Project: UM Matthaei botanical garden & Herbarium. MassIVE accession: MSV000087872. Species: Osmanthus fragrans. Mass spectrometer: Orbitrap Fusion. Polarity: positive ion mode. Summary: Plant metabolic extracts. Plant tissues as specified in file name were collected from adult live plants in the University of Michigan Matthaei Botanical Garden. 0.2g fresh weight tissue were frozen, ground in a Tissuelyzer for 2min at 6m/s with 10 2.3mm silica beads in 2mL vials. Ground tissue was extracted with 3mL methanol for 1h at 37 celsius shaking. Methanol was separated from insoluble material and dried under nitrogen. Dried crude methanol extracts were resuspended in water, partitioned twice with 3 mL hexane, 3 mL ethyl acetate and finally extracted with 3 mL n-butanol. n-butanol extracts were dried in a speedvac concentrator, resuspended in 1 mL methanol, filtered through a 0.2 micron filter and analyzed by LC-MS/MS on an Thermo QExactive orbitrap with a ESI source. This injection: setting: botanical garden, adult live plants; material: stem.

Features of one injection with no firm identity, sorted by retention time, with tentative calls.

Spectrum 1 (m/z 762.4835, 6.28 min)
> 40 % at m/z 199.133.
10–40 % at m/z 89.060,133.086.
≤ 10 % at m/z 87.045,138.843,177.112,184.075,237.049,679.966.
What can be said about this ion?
Best ion formula, uncertain: C35H72NO16+. Estimated probability 0.57.
Peak assignments: 89.060: C4H9O2+ | 133.086: C6H13O3+ | 199.133: C11H19O3+

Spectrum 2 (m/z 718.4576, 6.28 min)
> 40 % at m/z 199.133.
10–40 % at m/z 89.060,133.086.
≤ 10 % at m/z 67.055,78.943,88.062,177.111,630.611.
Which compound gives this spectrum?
Likely formula C33H64O15 ([M+NH4]+, ion C33H68NO15+). Estimated probability 0.74.
Peak assignments: 89.060: C4H9O2+ | 133.086: C6H13O3+ | 199.133: C11H19O3+

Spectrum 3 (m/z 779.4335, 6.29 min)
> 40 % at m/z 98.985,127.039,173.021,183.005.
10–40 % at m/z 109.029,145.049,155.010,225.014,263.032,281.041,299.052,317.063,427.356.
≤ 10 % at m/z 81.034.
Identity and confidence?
Fragments with one fitting formula: 109.029 C6H5O2+, 81.034 C5H5O+. No formula scored well. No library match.

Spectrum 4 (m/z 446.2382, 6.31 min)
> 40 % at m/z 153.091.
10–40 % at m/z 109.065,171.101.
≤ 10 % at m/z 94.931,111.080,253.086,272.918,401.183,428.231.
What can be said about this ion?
Best ion formula, uncertain: C21H36NO9+. A better scan would help confirm this. Estimated probability 0.75.
Peak assignments: 109.065: C7H9O+ | 111.080: C7H11O+ | 153.091: C9H13O2+ | 171.101: C9H15O3+ | 401.183: C19H29O9+

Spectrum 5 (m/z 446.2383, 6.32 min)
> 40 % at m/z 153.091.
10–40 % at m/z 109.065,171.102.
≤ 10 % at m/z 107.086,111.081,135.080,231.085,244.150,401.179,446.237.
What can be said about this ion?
Best ion formula, uncertain: C21H36NO9+. A better scan would help confirm this. Estimated probability 0.71.
Peak assignments: 109.065: C7H9O+ | 111.081: C7H11O+ | 153.091: C9H13O2+ | 171.102: C9H15O3+ | 446.237: C21H36NO9+ precursor
Chance of each structure for C21H32O9 [M+NH4]+: CCCCOCC=Cc1cc(OC)c(OC2OC(CO)C(O)C(O)C2O)c(OC)c1 0.31 | something else 0.69

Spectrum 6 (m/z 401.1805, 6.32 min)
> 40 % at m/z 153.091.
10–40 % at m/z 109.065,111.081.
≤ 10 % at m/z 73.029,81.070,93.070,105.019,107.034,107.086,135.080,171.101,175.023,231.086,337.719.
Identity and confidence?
Best ion formula, uncertain: C19H29O9+. Estimated probability 0.81.
Peak assignments: 81.070: C6H9+ | 93.070: C7H9+ | 107.086: C8H11+ | 109.065: C7H9O+ | 111.081: C7H11O+ | 135.080: C9H11O+ | 153.091: C9H13O2+ | 171.101: C9H15O3+ | 175.023: C6H7O6+ | 231.086: C10H15O6+

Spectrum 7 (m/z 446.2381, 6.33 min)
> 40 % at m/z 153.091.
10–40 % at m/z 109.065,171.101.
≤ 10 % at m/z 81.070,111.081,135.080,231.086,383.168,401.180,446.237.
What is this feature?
Best ion formula, uncertain: C21H36NO9+. A better scan would help confirm this. Estimated probability 0.67.
Peak assignments: 109.065: C7H9O+ | 111.081: C7H11O+ | 153.091: C9H13O2+ | 171.101: C9H15O3+ | 231.086: C10H15O6+ | 446.237: C21H36NO9+ precursor
Chance of each structure for C21H32O9 [M+NH4]+: CCCCOCC=Cc1cc(OC)c(OC2OC(CO)C(O)C(O)C2O)c(OC)c1 0.31 | something else 0.69

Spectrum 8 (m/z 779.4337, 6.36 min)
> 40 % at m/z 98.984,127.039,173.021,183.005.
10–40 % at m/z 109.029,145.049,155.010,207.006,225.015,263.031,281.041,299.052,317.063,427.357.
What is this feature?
Best ion formula, uncertain: C40H63N2O13+. Another ion of the same compound would help confirm this. Estimated probability 0.55.
Peak assignments: 109.029: C6H5O2+ | 127.039: C6H7O3+ | 145.049: C6H9O4+ | 155.010: C5H3N2O4+ | 225.015: C8H5N2O6+ | 263.031: C11H7N2O6+ | 281.041: C11H9N2O7+ | 299.052: C11H11N2O8+ | 317.063: C11H13N2O9+ | 427.357: C29H47O2+

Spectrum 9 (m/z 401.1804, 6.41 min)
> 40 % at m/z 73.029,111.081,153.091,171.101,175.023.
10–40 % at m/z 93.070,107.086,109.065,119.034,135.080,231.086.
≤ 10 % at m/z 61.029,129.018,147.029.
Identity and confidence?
Best ion formula, uncertain: C19H29O9+. Estimated probability 0.81.
Peak assignments: 61.029: C2H5O2+ | 73.029: C3H5O2+ | 93.070: C7H9+ | 107.086: C8H11+ | 109.065: C7H9O+ | 111.081: C7H11O+ | 119.034: C4H7O4+ | 129.018: C5H5O4+ | 135.080: C9H11O+ | 147.029: C5H7O5+ | 153.091: C9H13O2+ | 171.101: C9H15O3+ | 175.023: C6H7O6+ | 231.086: C10H15O6+

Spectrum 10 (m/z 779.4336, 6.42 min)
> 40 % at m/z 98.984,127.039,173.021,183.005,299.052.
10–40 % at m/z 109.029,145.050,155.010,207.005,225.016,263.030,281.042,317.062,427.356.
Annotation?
Fragments with one fitting formula: 109.029 C6H5O2+. No formula scored well. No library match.

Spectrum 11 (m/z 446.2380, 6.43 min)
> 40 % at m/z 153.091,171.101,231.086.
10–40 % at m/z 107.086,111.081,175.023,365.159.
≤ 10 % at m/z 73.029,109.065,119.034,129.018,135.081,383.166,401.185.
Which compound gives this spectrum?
Fragments with one fitting formula: 135.081 C9H11O+, 111.081 C7H11O+, 107.086 C8H11+, 73.029 C3H5O2+. No formula scored well. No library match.

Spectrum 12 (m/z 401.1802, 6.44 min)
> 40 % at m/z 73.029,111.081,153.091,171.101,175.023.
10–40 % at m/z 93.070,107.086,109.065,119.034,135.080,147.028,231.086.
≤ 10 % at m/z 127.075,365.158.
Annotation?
Best ion formula, uncertain: C19H29O9+. Estimated probability 0.81.
Peak assignments: 73.029: C3H5O2+ | 93.070: C7H9+ | 107.086: C8H11+ | 109.065: C7H9O+ | 111.081: C7H11O+ | 119.034: C4H7O4+ | 127.075: C7H11O2+ | 135.080: C9H11O+ | 147.028: C5H7O5+ | 153.091: C9H13O2+ | 171.101: C9H15O3+ | 175.023: C6H7O6+ | 231.086: C10H15O6+

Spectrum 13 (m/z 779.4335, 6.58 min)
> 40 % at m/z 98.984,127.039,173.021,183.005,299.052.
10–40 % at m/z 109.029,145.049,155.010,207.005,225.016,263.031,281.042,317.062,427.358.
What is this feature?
Best ion formula, uncertain: C40H63N2O13+. Another ion of the same compound would help confirm this. Estimated probability 0.68.
Peak assignments: 109.029: C6H5O2+ | 127.039: C6H7O3+ | 145.049: C6H9O4+ | 155.010: C5H3N2O4+ | 225.016: C8H5N2O6+ | 263.031: C11H7N2O6+ | 281.042: C11H9N2O7+ | 299.052: C11H11N2O8+ | 317.062: C11H13N2O9+ | 427.358: C29H47O2+

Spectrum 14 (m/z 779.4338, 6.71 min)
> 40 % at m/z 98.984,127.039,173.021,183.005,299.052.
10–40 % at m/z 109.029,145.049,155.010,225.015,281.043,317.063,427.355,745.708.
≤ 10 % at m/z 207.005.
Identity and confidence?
Fragments with one fitting formula: 109.029 C6H5O2+. No formula scored well. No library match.

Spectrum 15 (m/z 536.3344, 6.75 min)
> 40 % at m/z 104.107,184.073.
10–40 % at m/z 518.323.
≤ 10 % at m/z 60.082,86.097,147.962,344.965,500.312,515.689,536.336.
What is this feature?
Tentatively the lipid LPC 18:2;O (C26H50NO8P, [M+H]+). Estimated probability 0.95.
Peak assignments: 86.097: C5H12N+ | 104.107: C5H14NO+ | 184.073: C5H15NO4P+ | 500.312: C26H47NO6P+ | 518.323: C26H49NO7P+ | 536.336: C26H51NO8P+ precursor

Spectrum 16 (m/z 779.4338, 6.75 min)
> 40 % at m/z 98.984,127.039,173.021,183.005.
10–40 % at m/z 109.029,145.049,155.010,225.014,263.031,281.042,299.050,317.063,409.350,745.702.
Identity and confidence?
Fragments with one fitting formula: 127.039 C6H7O3+, 109.029 C6H5O2+. No formula scored well. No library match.

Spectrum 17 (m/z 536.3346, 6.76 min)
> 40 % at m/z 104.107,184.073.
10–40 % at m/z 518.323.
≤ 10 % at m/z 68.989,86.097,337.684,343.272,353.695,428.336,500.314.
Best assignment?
Tentatively the lipid LPC 18:2;O (C26H50NO8P, [M+H]+). Estimated probability 0.94.
Peak assignments: 86.097: C5H12N+ | 104.107: C5H14NO+ | 184.073: C5H15NO4P+ | 518.323: C26H49NO7P+

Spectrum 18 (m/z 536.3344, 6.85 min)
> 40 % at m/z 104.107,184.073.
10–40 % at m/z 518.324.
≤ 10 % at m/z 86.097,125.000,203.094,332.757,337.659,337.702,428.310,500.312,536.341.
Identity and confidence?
Tentatively the lipid LPC 18:2;O (C26H50NO8P, [M+H]+). Estimated probability 0.94.
Peak assignments: 86.097: C5H12N+ | 104.107: C5H14NO+ | 184.073: C5H15NO4P+ | 500.312: C26H47NO6P+ | 518.324: C26H49NO7P+ | 536.341: C26H51NO8P+ precursor

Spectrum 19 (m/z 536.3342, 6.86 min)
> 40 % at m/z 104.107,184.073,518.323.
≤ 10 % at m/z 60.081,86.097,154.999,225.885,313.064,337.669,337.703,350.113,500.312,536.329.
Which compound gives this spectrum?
Tentatively the lipid LPC 18:2;O (C26H50NO8P, [M+H]+). Estimated probability 0.94.
Peak assignments: 86.097: C5H12N+ | 104.107: C5H14NO+ | 184.073: C5H15NO4P+ | 500.312: C26H47NO6P+ | 518.323: C26H49NO7P+

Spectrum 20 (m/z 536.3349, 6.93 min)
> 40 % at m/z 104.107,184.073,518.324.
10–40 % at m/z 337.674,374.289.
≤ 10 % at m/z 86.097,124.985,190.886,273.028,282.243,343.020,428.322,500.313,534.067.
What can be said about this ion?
Likely formula C26H50NO8P ([M+H]+, ion C26H51NO8P+). Estimated probability 0.75.
Peak assignments: 86.097: C5H12N+ | 104.107: C5H14NO+ | 184.073: C5H15NO4P+ | 282.243: C17H32NO2+ | 374.289: C20H40NO5+ | 500.313: C26H47NO6P+ | 518.324: C26H49NO7P+

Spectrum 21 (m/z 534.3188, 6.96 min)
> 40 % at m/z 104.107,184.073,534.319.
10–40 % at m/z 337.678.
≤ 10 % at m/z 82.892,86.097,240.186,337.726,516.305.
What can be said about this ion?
Probably PC 18:2, C26H48NO8P, as [M+H]+. Estimated probability 0.88.
Peak assignments: 86.097: C5H12N+ | 104.107: C5H14NO+ | 184.073: C5H15NO4P+ | 534.319: C26H49NO8P+ precursor

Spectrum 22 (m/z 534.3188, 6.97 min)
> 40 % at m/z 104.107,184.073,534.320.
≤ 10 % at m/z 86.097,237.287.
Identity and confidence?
Probably PC 18:2, C26H48NO8P, as [M+H]+. Estimated probability 0.88.
Peak assignments: 86.097: C5H12N+ | 104.107: C5H14NO+ | 184.073: C5H15NO4P+ | 534.320: C26H49NO8P+ precursor

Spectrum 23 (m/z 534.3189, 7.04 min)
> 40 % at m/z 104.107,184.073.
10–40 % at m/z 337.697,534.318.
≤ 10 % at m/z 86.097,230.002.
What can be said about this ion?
Probably PC 18:2, C26H48NO8P, as [M+H]+. Estimated probability 0.87.
Peak assignments: 104.107: C5H14NO+ | 184.073: C5H15NO4P+ | 534.318: C26H49NO8P+ precursor

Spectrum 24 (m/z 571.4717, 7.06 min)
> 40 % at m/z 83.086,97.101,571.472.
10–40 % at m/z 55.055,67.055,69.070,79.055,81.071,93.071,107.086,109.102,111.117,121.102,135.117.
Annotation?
Best ion formula, uncertain: C37H63O4+.
Peak assignments: 55.055: C4H7+ | 67.055: C5H7+ | 69.070: C5H9+ | 79.055: C6H7+ | 81.071: C6H9+ | 83.086: C6H11+ | 93.071: C7H9+ | 97.101: C7H13+ | 107.086: C8H11+ | 109.102: C8H13+ | 111.117: C8H15+ | 121.102: C9H13+ | 135.117: C10H15+ | 571.472: C37H63O4+ precursor

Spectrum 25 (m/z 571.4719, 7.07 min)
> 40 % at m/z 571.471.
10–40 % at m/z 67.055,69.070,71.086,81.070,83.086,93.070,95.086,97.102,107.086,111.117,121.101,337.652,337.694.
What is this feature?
Best ion formula, uncertain: C37H63O4+.
Peak assignments: 67.055: C5H7+ | 69.070: C5H9+ | 71.086: C5H11+ | 81.070: C6H9+ | 83.086: C6H11+ | 93.070: C7H9+ | 95.086: C7H11+ | 97.102: C7H13+ | 107.086: C8H11+ | 111.117: C8H15+ | 121.101: C9H13+ | 571.471: C37H63O4+ precursor

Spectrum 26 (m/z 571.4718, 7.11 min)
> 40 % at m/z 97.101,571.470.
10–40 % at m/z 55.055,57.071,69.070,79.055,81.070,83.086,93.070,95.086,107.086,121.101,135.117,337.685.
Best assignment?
Best ion formula, uncertain: C37H63O4+.
Peak assignments: 55.055: C4H7+ | 57.071: C4H9+ | 69.070: C5H9+ | 79.055: C6H7+ | 81.070: C6H9+ | 83.086: C6H11+ | 93.070: C7H9+ | 95.086: C7H11+ | 97.101: C7H13+ | 107.086: C8H11+ | 121.101: C9H13+ | 135.117: C10H15+ | 571.470: C37H63O4+ precursor

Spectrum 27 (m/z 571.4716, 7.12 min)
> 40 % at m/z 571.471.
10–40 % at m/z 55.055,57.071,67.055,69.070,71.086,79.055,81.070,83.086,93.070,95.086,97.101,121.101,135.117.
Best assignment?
Best ion formula, uncertain: C37H63O4+.
Peak assignments: 55.055: C4H7+ | 57.071: C4H9+ | 67.055: C5H7+ | 69.070: C5H9+ | 71.086: C5H11+ | 79.055: C6H7+ | 81.070: C6H9+ | 83.086: C6H11+ | 93.070: C7H9+ | 95.086: C7H11+ | 97.101: C7H13+ | 121.101: C9H13+ | 135.117: C10H15+ | 571.471: C37H63O4+ precursor

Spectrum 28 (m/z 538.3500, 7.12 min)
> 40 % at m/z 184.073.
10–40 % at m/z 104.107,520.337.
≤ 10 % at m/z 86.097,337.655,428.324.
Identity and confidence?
Probably LPC 18:1;O, C26H52NO8P, as [M+H]+. Estimated probability 0.89.
Peak assignments: 104.107: C5H14NO+ | 184.073: C5H15NO4P+

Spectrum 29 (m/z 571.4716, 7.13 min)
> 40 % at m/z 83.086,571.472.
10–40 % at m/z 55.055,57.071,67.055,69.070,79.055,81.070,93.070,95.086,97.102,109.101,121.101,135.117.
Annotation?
Best ion formula, uncertain: C37H63O4+.
Peak assignments: 55.055: C4H7+ | 57.071: C4H9+ | 67.055: C5H7+ | 69.070: C5H9+ | 79.055: C6H7+ | 81.070: C6H9+ | 83.086: C6H11+ | 93.070: C7H9+ | 95.086: C7H11+ | 97.102: C7H13+ | 109.101: C8H13+ | 121.101: C9H13+ | 135.117: C10H15+ | 571.472: C37H63O4+ precursor
